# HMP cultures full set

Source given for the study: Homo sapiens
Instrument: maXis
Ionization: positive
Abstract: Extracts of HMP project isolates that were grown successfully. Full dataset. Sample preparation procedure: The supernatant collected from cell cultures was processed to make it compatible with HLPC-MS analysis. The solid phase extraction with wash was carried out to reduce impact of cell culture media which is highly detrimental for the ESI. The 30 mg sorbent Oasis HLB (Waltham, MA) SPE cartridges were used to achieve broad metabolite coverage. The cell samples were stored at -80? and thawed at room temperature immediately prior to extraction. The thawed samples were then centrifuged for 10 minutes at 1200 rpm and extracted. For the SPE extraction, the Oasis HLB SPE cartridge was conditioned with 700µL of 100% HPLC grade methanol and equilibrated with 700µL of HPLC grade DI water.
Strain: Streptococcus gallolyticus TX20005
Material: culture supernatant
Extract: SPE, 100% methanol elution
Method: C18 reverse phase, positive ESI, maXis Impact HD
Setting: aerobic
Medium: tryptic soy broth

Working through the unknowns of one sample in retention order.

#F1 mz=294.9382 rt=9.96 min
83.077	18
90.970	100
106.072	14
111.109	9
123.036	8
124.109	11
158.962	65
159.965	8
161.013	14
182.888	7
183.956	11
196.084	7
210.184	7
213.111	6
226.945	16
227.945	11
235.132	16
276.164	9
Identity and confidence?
Ion formula probably C6H8NaO6S3+. This ion alone may not settle the call. Much of the strong signal is not assigned to this ion.

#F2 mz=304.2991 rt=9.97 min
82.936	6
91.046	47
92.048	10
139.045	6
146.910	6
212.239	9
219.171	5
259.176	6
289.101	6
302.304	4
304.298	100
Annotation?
Ion formula probably C21H38N+.

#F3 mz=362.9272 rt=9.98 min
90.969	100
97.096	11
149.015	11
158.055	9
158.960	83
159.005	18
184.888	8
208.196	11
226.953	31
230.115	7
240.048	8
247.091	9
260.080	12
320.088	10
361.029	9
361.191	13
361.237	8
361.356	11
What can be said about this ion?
Likely inorganic or metal-containing ion. A better scan would help confirm this. (p = 0.77)

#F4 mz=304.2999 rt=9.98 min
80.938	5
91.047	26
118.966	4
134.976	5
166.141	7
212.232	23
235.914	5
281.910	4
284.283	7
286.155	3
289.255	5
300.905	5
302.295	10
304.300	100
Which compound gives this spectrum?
Ion formula probably C21H38N+.

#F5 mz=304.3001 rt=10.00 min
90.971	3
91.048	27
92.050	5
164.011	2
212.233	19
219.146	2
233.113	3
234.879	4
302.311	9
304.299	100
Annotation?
The ion is C21H38N+.

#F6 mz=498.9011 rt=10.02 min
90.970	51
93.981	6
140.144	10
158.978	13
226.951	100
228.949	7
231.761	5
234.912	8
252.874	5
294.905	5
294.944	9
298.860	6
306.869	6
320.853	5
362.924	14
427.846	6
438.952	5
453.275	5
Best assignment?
Likely inorganic or metal-containing ion. A better scan would help confirm this. (p = 0.78)

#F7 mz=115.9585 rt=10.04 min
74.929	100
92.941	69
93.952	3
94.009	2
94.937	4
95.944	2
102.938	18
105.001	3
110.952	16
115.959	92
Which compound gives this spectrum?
Likely inorganic or metal-containing ion. (p = 0.80)

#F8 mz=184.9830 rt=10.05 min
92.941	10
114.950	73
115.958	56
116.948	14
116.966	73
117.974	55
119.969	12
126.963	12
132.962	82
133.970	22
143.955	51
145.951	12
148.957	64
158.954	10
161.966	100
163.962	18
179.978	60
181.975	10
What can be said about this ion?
Likely inorganic or metal-containing ion. (p = 0.80)

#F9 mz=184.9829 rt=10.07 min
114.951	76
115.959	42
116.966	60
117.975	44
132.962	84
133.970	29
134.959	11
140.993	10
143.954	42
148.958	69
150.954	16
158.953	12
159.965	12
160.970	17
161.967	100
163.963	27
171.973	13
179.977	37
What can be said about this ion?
Likely inorganic or metal-containing ion. (p = 0.80)

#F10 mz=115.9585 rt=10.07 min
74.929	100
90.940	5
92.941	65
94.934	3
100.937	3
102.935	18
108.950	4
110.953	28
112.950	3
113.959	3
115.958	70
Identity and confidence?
Likely inorganic or metal-containing ion. (p = 0.80)

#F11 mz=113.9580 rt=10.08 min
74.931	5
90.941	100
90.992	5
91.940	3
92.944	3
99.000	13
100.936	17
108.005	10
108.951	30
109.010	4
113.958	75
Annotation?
Likely inorganic or metal-containing ion. (p = 0.80)

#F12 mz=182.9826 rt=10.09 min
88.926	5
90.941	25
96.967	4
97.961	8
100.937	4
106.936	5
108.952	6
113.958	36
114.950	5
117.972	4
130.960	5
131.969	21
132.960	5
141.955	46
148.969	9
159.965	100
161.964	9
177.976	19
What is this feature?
Likely inorganic or metal-containing ion. (p = 0.80)

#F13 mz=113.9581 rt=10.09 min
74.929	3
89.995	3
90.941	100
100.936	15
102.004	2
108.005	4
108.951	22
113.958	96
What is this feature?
Likely inorganic or metal-containing ion. (p = 0.80)

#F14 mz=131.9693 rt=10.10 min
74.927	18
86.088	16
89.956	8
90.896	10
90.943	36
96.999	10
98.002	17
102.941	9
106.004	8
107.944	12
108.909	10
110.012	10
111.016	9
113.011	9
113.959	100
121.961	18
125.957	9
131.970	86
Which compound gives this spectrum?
Likely inorganic or metal-containing ion. (p = 0.80)

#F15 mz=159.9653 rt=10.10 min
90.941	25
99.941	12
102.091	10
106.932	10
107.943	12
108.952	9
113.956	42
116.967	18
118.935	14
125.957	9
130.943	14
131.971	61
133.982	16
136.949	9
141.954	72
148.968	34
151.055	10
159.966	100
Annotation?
Likely inorganic or metal-containing ion. (p = 0.80)

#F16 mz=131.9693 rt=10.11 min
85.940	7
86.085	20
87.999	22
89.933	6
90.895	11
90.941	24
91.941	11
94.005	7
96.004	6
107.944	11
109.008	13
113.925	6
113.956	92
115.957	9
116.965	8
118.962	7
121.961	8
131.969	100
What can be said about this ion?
Likely inorganic or metal-containing ion. A better scan would help confirm this. (p = 0.78)

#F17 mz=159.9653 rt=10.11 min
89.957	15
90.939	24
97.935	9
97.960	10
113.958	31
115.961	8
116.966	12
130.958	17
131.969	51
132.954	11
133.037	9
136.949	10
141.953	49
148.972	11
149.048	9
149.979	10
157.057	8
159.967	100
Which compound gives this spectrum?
Likely inorganic or metal-containing ion. A better scan would help confirm this. (p = 0.78)

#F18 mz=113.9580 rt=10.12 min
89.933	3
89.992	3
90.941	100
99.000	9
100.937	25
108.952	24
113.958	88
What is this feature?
Likely inorganic or metal-containing ion. A better scan would help confirm this. (p = 0.75)

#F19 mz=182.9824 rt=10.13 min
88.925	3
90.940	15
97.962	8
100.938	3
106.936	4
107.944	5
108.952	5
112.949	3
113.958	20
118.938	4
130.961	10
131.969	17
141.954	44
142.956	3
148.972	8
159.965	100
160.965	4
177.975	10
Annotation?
Likely inorganic or metal-containing ion. (p = 0.80)

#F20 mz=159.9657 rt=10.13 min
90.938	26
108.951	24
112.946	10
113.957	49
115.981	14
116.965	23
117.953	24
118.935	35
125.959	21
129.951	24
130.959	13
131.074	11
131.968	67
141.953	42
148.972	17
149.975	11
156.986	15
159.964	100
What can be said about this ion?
Likely inorganic or metal-containing ion. A better scan would help confirm this. (p = 0.78)

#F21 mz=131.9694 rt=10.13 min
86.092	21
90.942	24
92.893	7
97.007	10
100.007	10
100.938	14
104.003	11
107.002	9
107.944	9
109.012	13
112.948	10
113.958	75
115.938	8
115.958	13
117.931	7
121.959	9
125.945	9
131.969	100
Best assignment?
Likely inorganic or metal-containing ion. (p = 0.80)

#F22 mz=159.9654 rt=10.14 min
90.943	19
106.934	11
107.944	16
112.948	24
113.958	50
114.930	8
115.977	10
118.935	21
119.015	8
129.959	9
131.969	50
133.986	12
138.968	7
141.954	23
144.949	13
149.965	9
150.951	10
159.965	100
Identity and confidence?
Likely inorganic or metal-containing ion. A better scan would help confirm this. (p = 0.77)

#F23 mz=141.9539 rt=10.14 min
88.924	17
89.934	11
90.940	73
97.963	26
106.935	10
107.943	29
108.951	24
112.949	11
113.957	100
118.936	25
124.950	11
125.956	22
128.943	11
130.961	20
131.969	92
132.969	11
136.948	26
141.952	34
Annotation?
Likely inorganic or metal-containing ion. (p = 0.80)

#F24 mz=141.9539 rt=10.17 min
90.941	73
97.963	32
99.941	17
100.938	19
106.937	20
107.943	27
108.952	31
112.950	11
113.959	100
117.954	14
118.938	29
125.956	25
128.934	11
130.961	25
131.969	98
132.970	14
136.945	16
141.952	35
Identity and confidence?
Likely inorganic or metal-containing ion. (p = 0.80)

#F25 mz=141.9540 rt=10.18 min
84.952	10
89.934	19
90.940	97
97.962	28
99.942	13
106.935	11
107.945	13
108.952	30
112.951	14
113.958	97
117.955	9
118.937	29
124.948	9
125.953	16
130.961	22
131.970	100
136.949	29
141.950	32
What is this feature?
Likely inorganic or metal-containing ion. (p = 0.80)
